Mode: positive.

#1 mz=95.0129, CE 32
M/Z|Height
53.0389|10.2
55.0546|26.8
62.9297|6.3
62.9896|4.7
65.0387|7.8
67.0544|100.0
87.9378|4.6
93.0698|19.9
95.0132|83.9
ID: Tentative composition C5H3O2+. The spectrum may be mixed. Elutes at 3.7 min.

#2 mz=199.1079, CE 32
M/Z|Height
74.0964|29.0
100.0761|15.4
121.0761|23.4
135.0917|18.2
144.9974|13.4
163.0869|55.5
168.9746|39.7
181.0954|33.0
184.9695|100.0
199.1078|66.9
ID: The ion is C9H15N2O3+. This ion alone may not settle the call. The spectrum may be mixed. Elutes at 3.7 min.

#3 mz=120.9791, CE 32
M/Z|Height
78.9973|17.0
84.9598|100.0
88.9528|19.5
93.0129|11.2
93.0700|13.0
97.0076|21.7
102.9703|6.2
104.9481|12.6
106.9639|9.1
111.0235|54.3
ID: Neutral losses: CH4O to 88.9528. Formula: undetermined. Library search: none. Elutes at 3.8 min.

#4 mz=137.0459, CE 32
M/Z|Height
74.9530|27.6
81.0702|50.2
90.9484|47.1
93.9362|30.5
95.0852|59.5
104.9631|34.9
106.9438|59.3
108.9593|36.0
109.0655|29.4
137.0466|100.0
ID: Tentative composition C5H5N4O+. This spectrum alone may not be enough to confirm it. Much of the strong signal is not assigned to this ion. The spectrum may be mixed. Elutes at 3.8 min.

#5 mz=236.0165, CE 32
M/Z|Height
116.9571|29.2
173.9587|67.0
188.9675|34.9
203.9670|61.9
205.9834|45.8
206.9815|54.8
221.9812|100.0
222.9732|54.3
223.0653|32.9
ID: Likely inorganic or metal-containing ion. (p = 0.65). Elutes at 3.8 min.

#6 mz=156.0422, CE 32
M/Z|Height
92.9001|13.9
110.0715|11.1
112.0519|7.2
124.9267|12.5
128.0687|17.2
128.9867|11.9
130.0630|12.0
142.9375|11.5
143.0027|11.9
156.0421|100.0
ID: Neutral losses: CO2 to 112.0519. Formula: undetermined. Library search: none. Elutes at 3.8 min.

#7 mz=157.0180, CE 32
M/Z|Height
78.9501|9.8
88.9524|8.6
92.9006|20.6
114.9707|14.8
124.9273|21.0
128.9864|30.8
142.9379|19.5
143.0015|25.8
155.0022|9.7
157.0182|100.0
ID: Likely inorganic or metal-containing ion. (p = 0.80) The spectrum may be mixed. Elutes at 3.8 min.

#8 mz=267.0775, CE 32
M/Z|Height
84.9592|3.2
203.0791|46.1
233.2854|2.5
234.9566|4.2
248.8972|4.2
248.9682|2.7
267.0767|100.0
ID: Tentative composition C10H16N2NaO3S+. (p = 0.66). Elutes at 3.8 min.
Fragment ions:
m/z 203.0791 C9H12N2NaO2+
m/z 267.0767 precursor
Ranked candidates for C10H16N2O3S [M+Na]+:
43% Cyclo(L-Pro-OMet), C[S+]([O-])CCC1NC(=O)C2CCCN2C1=O
57% not listed

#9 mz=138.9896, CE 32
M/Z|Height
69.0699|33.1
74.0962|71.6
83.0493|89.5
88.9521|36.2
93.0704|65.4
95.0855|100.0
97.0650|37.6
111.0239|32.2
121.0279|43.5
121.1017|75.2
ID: Formula: undetermined. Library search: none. The spectrum may be mixed. Elutes at 3.8 min.

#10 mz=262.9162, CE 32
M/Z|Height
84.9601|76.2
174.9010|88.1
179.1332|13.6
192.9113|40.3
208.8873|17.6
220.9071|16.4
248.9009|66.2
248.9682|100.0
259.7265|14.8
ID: Likely inorganic or metal-containing ion. (p = 0.80). Elutes at 3.8 min.

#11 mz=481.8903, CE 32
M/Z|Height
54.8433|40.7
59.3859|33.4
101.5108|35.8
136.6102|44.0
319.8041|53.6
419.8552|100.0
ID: Likely inorganic or metal-containing ion. A better scan would help confirm this. (p = 0.78). Elutes at 3.8 min.

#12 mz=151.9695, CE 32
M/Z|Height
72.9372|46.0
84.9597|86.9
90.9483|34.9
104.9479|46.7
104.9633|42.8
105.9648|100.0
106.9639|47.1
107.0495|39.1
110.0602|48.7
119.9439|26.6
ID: Likely inorganic or metal-containing ion. (p = 0.80) The spectrum may be mixed. Elutes at 3.9 min.

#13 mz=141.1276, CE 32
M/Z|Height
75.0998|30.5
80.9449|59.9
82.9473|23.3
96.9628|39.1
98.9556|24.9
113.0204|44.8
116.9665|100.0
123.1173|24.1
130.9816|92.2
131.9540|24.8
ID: Tentative composition C9H17O+. Much of the strong signal is not assigned to this ion. The spectrum may be mixed. Elutes at 3.9 min.

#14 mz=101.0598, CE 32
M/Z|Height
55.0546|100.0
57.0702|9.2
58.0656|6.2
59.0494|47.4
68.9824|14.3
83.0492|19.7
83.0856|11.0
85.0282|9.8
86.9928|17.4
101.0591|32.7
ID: [M+H]+ of C5H8O2; a weak lead is 5-valerolactone, O=C1CCCCO1 or something close to it. (p = 0.52) The spectrum may be mixed. Elutes at 3.9 min.
Fragment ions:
m/z 55.0546 C4H7+
m/z 57.0702 C4H9+
m/z 59.0494 C3H7O+
m/z 83.0492 C5H7O+
m/z 85.0282 C4H5O2+
m/z 101.0591 precursor
Ranked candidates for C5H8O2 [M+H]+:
27% 5-valerolactone, O=C1CCCCO1
6% Gamma-Valerolactone, CC1CCC(=O)O1
4% 4-pentenoic acid, C=CCCC(=O)O
63% not listed

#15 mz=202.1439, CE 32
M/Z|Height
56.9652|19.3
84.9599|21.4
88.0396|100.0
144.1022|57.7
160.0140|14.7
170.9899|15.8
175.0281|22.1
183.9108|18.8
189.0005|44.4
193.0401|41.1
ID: The ion is C10H20NO3+. Much of the strong signal is not assigned to this ion. Elutes at 3.9 min.

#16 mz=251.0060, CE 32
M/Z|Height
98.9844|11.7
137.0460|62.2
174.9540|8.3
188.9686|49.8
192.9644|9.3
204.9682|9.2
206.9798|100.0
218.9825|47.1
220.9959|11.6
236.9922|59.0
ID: Likely inorganic or metal-containing ion. (p = 0.80). Elutes at 3.9 min.

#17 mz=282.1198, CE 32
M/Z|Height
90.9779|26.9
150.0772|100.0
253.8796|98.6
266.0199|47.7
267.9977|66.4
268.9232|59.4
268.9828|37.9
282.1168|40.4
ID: The ion is C11H16N5O4+. The spectrum may be mixed. Elutes at 3.9 min.

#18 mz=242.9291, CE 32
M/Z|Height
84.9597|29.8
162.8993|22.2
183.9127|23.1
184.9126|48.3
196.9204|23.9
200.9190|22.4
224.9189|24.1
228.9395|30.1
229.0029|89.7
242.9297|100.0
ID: Likely inorganic or metal-containing ion. (p = 0.80) The spectrum may be mixed. Elutes at 4.0 min.

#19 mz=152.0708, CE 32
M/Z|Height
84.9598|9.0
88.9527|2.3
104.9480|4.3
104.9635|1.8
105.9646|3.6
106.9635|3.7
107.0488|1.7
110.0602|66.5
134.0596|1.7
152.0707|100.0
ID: Tentative composition C8H10NO2+. (p = 0.80) The spectrum may be mixed. Elutes at 4.0 min.
Fragment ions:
m/z 110.0602 C6H8NO+
m/z 152.0707 precursor
Ranked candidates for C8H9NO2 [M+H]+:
17% Acetaminophen, CC(=O)Nc1ccc(O)cc1
83% not listed

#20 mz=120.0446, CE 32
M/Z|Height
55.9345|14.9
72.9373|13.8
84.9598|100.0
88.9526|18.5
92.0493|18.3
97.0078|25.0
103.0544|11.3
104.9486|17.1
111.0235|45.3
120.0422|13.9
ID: The ion is C7H6NO+. May be an in-source fragment. Much of the strong signal is not assigned to this ion. The spectrum may be mixed. Elutes at 4.1 min.

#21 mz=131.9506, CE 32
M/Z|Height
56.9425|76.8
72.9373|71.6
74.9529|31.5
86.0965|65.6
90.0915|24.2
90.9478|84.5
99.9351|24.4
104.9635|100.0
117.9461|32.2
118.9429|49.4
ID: Likely inorganic or metal-containing ion. (p = 0.80) The spectrum may be mixed. Elutes at 4.1 min.

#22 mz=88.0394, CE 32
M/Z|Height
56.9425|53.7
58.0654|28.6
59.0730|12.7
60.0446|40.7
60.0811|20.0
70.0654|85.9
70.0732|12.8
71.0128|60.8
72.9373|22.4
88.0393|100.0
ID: Likely formula C3H5NO2 ([M+H]+, ion C3H6NO2+). The spectrum may be mixed. Elutes at 4.1 min.

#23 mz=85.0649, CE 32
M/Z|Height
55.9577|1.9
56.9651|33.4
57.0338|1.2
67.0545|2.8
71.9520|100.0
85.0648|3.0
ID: Tentative composition C5H9O+. This spectrum alone may not be enough to confirm it. The spectrum may be mixed. Elutes at 4.1 min.

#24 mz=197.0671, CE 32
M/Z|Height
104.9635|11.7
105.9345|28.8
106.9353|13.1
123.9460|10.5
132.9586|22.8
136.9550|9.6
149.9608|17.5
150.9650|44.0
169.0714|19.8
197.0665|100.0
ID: The ion is C7H9N4O3+. A better scan would help confirm this. Much of the strong signal is not assigned to this ion. The spectrum may be mixed. Elutes at 4.2 min.

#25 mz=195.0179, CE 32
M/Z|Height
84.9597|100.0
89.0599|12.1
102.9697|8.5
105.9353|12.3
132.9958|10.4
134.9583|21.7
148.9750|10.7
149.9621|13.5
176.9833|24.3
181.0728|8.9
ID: Likely inorganic or metal-containing ion. (p = 0.80) The spectrum may be mixed. Elutes at 4.2 min.

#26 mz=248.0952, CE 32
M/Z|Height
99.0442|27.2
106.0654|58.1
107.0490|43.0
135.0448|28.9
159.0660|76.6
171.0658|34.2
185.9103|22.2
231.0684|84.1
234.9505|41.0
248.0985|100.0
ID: Neutral losses: NH3 to 231.0684. Low-mass fragments fit 106.0654 C7H8N+, 99.0442 C5H7O2+. Formula: undetermined. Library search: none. Elutes at 4.3 min.

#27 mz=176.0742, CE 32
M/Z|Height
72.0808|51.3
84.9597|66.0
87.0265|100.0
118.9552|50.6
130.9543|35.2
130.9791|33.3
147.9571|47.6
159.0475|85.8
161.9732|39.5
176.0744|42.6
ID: The ion is C7H14NO2S+. A better scan would help confirm this. Much of the strong signal is not assigned to this ion. The spectrum may be mixed. Elutes at 4.3 min.

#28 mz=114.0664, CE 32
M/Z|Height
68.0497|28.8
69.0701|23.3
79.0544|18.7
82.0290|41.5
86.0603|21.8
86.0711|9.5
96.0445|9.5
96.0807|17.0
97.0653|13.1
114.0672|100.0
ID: The ion is C4H8N3O+. The spectrum may be mixed. Elutes at 4.3 min.

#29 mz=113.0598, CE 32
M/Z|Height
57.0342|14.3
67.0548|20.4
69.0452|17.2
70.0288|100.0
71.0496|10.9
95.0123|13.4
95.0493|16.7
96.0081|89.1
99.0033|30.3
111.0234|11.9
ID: Likely formula C6H8O2 ([M+H]+, ion C6H9O2+). The spectrum may be mixed. Elutes at 4.3 min.

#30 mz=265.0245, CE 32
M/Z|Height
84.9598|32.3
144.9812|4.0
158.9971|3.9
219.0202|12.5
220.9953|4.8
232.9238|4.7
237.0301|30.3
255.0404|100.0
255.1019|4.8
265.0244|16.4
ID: Neutral losses: CO to 237.0301, CH2O2 to 219.0202. Formula: undetermined. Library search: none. Elutes at 4.3 min.

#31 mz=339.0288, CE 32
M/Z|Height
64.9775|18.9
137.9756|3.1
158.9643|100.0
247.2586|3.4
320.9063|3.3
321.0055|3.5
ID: Likely inorganic or metal-containing ion. (p = 0.65). Elutes at 4.3 min.

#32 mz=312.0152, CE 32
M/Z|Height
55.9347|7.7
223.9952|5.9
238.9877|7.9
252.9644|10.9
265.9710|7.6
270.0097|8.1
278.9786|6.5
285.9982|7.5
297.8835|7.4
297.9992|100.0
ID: Candidate ion formulas, none certain: C7H12N3O7P2+, score 0.10. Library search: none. Elutes at 4.3 min.

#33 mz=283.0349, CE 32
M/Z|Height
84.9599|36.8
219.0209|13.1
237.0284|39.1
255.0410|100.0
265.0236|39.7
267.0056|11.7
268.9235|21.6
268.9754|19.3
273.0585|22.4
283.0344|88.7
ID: Neutral losses: H2O to 265.0236, CO to 255.0410, CH2O2 to 237.0284. Formula: undetermined. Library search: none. Elutes at 4.3 min.

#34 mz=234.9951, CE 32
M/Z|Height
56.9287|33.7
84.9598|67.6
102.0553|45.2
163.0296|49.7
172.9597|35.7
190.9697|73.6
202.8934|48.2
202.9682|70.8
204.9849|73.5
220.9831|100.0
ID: Likely inorganic or metal-containing ion. (p = 0.65) The spectrum may be mixed. Elutes at 4.3 min.

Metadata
Sample origin: Homo sapiens
Mass spectrometer: Thermo Q Exactive HF-X Orbitrap
Run type: standard
Material: NIST SRM 1950 blood plasma
Sample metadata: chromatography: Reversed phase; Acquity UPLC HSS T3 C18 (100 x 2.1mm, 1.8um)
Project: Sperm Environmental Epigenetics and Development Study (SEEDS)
